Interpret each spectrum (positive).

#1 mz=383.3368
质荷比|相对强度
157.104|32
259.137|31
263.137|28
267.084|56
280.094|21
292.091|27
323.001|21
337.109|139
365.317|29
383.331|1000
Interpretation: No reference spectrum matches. Formula: undetermined. Elutes at 0.9 min.

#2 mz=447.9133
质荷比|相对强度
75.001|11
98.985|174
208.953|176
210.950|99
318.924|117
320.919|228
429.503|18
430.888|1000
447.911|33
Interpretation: Likely inorganic or metal-containing ion. Elutes at 0.9 min.

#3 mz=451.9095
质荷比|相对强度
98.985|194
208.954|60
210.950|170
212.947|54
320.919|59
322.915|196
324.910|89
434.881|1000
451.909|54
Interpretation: Likely inorganic or metal-containing ion. Elutes at 0.9 min.

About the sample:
Sample origin: Homo sapiens
Method: positive mode QTOF
Clinical group: healthy control
Material: fasted plasma
Data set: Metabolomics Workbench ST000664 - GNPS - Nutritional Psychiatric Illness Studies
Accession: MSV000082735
